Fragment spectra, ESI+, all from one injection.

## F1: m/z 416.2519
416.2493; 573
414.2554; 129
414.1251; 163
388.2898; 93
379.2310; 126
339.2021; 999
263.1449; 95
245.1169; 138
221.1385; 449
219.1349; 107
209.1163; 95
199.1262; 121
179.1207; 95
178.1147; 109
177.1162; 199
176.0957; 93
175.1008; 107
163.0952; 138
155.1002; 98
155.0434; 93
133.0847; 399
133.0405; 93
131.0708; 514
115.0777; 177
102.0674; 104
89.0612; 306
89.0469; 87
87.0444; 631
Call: Best ion formula, uncertain: C17H38NO10+. This scan alone may not settle the call. RT = 173 s.
Possible structures for C17H34O10 [M+NH4]+ (probability): O=COCCOCCOCCOCCOCCOCCOCCOCCO (in silico), p=10%; not listed, p=90%
Fragment ions: 416.2493 = C17H38NO10+ precursor; 339.2021 = C15H31O8+ loss of C2H7NO2; 221.1385 = C10H21O5+; 209.1163 = C12H17O3+; 163.0952 = C7H15O4+; 131.0708 = C6H11O3+; 87.0444 = C4H7O2+

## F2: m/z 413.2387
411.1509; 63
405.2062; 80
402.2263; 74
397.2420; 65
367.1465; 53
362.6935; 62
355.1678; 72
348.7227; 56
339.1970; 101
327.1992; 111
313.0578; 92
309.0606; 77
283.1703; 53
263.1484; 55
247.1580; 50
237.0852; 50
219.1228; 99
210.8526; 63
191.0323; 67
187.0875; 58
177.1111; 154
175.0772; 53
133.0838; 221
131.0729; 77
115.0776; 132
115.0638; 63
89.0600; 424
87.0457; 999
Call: Best ion formula, uncertain: C18H37O10+. Much of the strong signal is not assigned to this ion. RT = 174 s

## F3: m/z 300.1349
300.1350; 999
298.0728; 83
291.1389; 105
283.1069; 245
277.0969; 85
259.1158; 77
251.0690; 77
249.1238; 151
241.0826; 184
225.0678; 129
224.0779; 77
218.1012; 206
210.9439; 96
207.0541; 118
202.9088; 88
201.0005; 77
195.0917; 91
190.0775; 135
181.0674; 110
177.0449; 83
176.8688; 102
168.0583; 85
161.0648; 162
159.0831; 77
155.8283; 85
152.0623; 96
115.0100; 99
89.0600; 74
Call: Best ion formula, uncertain: C11H19ClN7O+. This scan alone may not settle the call. RT = 174 s

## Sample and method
Organism or sample type: Homo sapiens
MS platform: maXis impact HD
Material: stool (fecal swab)
Extract: 90% ethanol-water
Method: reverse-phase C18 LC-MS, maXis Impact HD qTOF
Study: American Gut Phase 1 - Metabolomics
Repository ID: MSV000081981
